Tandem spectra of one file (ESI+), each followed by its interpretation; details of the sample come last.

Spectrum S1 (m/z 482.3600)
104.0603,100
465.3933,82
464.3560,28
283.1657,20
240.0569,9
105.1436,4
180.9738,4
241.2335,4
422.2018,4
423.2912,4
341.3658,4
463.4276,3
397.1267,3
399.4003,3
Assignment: The ion is C24H53NO6P+. A better scan would help confirm this. It comes off at 1322 s.

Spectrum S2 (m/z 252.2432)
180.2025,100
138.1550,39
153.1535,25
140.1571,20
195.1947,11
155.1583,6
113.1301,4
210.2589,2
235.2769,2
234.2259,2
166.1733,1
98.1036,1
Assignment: The ion is C15H30N3+. A better scan would help confirm this. Some main peaks are unassigned, so the spectrum may be mixed. It comes off at 1309 s.

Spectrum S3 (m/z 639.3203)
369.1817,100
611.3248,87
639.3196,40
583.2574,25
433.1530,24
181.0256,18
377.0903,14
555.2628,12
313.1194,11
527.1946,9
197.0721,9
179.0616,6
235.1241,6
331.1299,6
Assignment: Precursor loses CO to 611.3248, C4H8 to 583.2574. Ranked ion formulas (unconfirmed): C33H53O8P2+ 0.60. Top candidate: [M+H]+ of C33H52O8P2. Assuming C33H53O8P2+: peaks explained: 611.3248 C32H53O7P2+, 583.2574 C29H45O8P2+, 555.2628 C28H45O7P2+, 527.1946 C25H37O8P2+, 433.1530 C19H31O7P2+, 377.0903 C15H23O7P2+, 369.1817 C19H30O5P+, 313.1194 C15H22O5P+, 181.0256 C5H10O5P+. It comes off at 1298 s.

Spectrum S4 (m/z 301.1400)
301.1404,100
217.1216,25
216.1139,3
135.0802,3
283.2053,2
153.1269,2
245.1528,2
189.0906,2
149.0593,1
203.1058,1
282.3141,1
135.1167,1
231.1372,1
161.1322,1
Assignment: Tentative composition C16H22NaO4+. The call may need more than this one scan. (p = 0.68). It comes off at 1331 s.
Peak assignments: 301.1404: C16H22NaO4+ precursor; 231.1372: C15H19O2+ (loss of CH3NaO2); 217.1216: C14H17O2+ (loss of C2H5NaO2); 216.1139: C14H16O2+•; 203.1058: C13H15O2+ (loss of C3H7NaO2); 189.0906: C12H13O2+ (loss of C4H9NaO2); 161.1322: C12H17+ (loss of C4H5NaO4); 153.1269: C10H17O+ (loss of C6H5NaO3); 149.0593: C9H9O2+ (loss of C7H13NaO2); 135.1167: C10H15+ (loss of C6H7NaO4); 135.0802: C9H11O+ (loss of C7H11NaO3)
Chance of each structure for C16H22O4 [M+Na]+: Diisobutyl phthalate, CC(C)COC(=O)c1ccccc1C(=O)OCC(C)C, p=0.14; Dibutyl terephthalate, CCCCOC(=O)c1ccc(C(=O)OCCCC)cc1, p=0.05; other, p=0.81

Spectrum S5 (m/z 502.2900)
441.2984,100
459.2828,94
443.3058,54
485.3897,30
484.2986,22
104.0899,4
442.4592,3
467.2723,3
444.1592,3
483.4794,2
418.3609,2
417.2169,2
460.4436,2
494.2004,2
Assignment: Probably LPE 18:1, C23H46NO7P, as [M+Na]+. A better scan would help confirm this. (p = 0.81). It comes off at 1316 s.
Peak assignments: 459.2828: C22H45NaO6P+ (loss of HNCO)

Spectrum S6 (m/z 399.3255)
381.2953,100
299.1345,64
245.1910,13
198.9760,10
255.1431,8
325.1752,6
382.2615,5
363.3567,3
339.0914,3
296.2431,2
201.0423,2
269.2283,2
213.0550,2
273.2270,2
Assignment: The ion is C27H43O2+. A better scan would help confirm this. Some main peaks are unassigned, so the spectrum may be mixed. It comes off at 1334 s.

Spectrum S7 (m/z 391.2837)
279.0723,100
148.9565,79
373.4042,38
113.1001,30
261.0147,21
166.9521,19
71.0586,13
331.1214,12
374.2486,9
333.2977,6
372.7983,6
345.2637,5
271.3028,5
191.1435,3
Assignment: Tentative composition C24H39O4+. Some main peaks are unassigned, so the spectrum may be mixed. It comes off at 1296 s.

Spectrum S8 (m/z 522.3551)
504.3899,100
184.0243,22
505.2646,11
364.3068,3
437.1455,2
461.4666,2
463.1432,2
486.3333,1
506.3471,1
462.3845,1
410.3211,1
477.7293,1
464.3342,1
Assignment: Tentative composition C26H53NO7P+. Some main peaks are unassigned, so the spectrum may be mixed. It comes off at 1326 s.

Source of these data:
Organism or sample type: Homo sapiens
Instrument: LTQ Orbitrap Velos
Sample: treatment: mock infection; material: primary human airway epithelial cells; method: lipidomics, positive mode, LTQ Orbitrap Velos, HSS T3 column; extract: MPLEx chloroform/methanol, organic phase; time: 36 h
Project: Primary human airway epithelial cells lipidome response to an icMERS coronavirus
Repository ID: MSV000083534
